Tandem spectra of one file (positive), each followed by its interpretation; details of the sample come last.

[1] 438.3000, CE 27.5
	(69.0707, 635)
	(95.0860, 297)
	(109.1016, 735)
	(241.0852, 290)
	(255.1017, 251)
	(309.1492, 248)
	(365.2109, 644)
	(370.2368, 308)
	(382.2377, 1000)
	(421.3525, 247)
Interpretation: Losses from the precursor: C4H8 to 382.2377, C5H8 to 370.2368. Best ion formula, uncertain: C28H40NO3+.

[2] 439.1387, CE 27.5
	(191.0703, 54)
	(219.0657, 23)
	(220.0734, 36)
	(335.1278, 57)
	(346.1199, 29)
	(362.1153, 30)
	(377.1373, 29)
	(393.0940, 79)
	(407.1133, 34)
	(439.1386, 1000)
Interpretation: Losses from the precursor: CH4O to 407.1133. Best ion formula, uncertain: C24H23O8+.

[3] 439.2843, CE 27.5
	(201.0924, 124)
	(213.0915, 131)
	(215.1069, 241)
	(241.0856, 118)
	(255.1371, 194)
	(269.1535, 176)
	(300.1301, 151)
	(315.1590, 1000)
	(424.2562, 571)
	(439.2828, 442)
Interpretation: Likely formula C28H38O4 ([M+H]+, ion C28H39O4+).

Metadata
Source given for the study: Coptis chinensis
MS platform: Q Exactive
Dataset: Reference metabolome of Coptis chinensis, several tissues, redundant spectra removed
